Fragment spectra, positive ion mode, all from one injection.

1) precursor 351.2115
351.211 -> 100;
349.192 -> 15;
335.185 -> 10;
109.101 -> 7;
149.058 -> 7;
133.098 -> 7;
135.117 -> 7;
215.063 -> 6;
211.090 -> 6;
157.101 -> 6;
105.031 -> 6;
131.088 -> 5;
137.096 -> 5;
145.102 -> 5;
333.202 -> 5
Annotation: Ion formula probably C18H32NaO5+. A better scan would help confirm this. Retention time: 5.5 min.
Assigned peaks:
351.211 = precursor
335.185 = C17H28NaO5+
333.202 = C18H30NaO4+
145.102 = C11H13+
135.117 = C10H15+
131.088 = C10H11+
109.101 = C8H13+
105.031 = C5H6NaO+

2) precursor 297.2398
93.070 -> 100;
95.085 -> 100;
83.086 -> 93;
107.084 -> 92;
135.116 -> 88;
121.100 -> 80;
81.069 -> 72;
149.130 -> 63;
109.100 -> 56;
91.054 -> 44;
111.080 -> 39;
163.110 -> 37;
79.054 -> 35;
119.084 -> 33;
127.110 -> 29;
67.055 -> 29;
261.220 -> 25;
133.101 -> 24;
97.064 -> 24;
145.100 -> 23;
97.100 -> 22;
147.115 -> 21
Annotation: Ion formula probably C18H33O3+. A better scan would help confirm this. Retention time: 5.5 min.
Assigned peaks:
261.220 = C18H29O+
135.116 = C10H15+
133.101 = C10H13+
121.100 = C9H13+
119.084 = C9H11+
111.080 = C7H11O+
109.100 = C8H13+
107.084 = C8H11+
97.100 = C7H13+
97.064 = C6H9O+
95.085 = C7H11+
93.070 = C7H9+
91.054 = C7H7+
83.086 = C6H11+
81.069 = C6H9+
79.054 = C6H7+
67.055 = C5H7+

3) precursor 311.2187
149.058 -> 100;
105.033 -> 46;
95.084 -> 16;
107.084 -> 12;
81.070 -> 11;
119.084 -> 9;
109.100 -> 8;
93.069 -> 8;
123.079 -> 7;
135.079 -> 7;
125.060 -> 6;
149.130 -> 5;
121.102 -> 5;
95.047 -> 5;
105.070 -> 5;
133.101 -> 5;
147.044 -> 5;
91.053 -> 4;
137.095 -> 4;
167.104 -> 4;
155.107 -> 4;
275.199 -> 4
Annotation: C18H31O4+; most likely C18H30O4 as [M+H]+. No structure assigned. Retention time: 5.5 min.
Assigned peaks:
275.199 = C18H27O2+
155.107 = C9H15O2+
149.058 = C9H9O2+
147.044 = C9H7O2+
137.095 = C9H13O+
135.079 = C9H11O+
133.101 = C10H13+
125.060 = C7H9O2+
123.079 = C8H11O+
121.102 = C9H13+
119.084 = C9H11+
109.100 = C8H13+
107.084 = C8H11+
105.070 = C8H9+
105.033 = C7H5O+
95.084 = C7H11+
93.069 = C7H9+
91.053 = C7H7+
81.070 = C6H9+
Ranked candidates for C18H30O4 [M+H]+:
Sterebin A, CC(=O)C=CC1C(C)(O)C(O)C(O)C2C(C)(C)CCCC21C (26%)
other (74%)

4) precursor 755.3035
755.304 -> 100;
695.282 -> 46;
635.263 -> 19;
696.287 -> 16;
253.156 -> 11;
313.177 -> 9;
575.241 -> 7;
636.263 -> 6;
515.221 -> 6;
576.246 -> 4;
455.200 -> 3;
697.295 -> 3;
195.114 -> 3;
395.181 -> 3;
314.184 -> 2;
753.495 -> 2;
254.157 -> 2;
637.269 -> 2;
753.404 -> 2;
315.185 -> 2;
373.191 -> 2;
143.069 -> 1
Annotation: Neutral losses: C2H4O2 to 695.282, C6H12O6 to 575.241. Formula: undetermined. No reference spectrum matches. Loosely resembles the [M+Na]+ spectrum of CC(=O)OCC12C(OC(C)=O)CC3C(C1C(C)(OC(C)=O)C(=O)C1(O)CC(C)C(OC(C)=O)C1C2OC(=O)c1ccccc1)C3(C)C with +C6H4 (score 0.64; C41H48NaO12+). Retention time: 5.5 min.

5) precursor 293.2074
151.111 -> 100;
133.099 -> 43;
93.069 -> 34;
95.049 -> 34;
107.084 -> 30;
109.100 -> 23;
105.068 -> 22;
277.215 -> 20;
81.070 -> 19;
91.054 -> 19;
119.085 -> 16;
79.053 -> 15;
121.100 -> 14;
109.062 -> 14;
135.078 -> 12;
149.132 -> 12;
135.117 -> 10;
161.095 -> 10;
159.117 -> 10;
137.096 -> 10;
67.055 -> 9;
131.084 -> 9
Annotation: By mass alone: 67.055 C5H7+. Candidate ion formulas, none certain: C13H29N2O5+ 0.23. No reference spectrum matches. Retention time: 5.6 min.

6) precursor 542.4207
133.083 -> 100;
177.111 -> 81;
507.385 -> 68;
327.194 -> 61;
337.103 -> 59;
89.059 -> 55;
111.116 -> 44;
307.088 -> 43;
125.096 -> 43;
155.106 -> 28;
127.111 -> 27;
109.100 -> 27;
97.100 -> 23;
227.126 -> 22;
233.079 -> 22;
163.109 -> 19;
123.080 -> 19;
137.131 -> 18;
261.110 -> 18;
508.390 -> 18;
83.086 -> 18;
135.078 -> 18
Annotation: Neutral losses: H2O + NH3 to 507.385. By mass alone: 111.116 C8H15+, 97.100 C7H13+, 89.059 C4H9O2+, 83.086 C6H11+. Often a marker: 89.059 (polyethylene glycol unit); isomers are possible. Formula: undetermined. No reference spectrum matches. Retention time: 5.6 min.

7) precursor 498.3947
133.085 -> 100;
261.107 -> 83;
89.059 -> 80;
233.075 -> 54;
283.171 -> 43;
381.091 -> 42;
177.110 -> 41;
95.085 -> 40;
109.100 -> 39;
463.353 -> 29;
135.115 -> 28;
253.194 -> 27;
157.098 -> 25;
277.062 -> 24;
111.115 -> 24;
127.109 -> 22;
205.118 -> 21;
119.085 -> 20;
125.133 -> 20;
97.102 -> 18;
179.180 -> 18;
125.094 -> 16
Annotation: By mass alone: 125.133 C9H17+, 97.102 C7H13+, 89.059 C4H9O2+. Often a marker: 89.059 (polyethylene glycol unit); isomers are possible. Formula: undetermined. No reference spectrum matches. Retention time: 5.6 min.

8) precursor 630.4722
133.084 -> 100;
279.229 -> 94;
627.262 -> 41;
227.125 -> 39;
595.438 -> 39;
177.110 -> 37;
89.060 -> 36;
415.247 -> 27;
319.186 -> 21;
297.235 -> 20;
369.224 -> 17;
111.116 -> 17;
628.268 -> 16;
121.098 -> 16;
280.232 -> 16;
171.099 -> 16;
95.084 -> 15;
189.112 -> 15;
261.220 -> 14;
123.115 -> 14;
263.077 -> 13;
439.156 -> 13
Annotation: Neutral losses: H2O + NH3 to 595.438. By mass alone: 111.116 C8H15+, 89.060 C4H9O2+. Often a marker: 89.060 (polyethylene glycol unit); isomers are possible. Formula: undetermined. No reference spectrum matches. Retention time: 5.6 min.

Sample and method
Sample origin: Homo sapiens
Acquired on: maXis
Preparation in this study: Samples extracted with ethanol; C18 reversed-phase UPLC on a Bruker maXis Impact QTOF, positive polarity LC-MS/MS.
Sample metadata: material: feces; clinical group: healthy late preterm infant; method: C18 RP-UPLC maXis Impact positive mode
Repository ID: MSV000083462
